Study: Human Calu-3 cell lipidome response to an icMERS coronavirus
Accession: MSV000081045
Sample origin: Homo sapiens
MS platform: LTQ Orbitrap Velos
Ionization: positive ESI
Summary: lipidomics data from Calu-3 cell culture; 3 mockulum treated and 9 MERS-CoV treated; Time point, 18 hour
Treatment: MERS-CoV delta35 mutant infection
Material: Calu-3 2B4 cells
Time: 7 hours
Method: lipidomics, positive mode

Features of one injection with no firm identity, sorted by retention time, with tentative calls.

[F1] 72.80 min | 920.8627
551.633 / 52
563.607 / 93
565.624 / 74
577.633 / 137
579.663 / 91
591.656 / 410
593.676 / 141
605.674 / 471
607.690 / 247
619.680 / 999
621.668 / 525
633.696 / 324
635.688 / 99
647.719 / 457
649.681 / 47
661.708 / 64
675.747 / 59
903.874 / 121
Best ion formula, uncertain: C58H114NO6+.

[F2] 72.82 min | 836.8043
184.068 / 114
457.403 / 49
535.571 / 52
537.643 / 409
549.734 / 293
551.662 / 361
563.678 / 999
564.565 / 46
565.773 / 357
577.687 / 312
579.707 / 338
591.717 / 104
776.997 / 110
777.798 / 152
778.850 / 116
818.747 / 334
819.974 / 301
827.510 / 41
Best ion formula, uncertain: C53H106NO5+. A better scan would help confirm this.

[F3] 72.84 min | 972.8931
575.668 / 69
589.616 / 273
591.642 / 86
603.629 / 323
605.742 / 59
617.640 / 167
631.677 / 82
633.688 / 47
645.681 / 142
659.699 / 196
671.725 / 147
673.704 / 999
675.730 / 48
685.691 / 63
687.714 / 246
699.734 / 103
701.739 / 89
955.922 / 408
Best ion formula, uncertain: C62H118NO6+. A better scan would help confirm this.

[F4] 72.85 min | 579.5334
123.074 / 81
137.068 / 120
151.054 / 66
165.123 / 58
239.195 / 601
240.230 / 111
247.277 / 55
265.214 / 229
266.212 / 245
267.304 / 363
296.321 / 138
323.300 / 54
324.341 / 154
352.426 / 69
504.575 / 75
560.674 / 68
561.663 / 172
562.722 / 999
The ion is C37H71O4+. A better scan would help confirm this. Much of the strong signal is not assigned to this ion.

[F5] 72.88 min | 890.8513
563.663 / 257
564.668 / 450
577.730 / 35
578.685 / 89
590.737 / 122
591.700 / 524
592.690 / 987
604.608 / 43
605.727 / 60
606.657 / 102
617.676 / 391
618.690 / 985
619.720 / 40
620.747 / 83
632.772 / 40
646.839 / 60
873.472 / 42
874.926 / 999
Best ion formula, uncertain: C57H112NO5+. A better scan would help confirm this.

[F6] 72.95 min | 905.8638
577.571 / 148
578.624 / 224 C39H80NO+
603.630 / 271
604.645 / 578
605.668 / 587 C41H85N2+
606.667 / 999
631.682 / 83
632.688 / 208
633.843 / 26
887.818 / 38
888.911 / 193
Best ion formula, uncertain: C57H113N2O5+. A better scan would help confirm this.

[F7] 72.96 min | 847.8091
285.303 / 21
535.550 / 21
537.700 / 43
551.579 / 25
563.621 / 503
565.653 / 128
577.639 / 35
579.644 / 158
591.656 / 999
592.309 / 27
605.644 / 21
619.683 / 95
Best ion formula, uncertain: C55H107O5+. This ion alone may not settle the call. Much of the strong signal is not assigned to this ion.

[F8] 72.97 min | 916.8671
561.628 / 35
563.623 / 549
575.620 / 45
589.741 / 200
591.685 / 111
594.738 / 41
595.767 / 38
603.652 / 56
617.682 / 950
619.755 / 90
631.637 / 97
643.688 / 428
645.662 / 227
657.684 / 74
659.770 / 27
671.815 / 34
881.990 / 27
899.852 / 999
Best ion formula, uncertain: C59H114NO5+. A better scan would help confirm this.
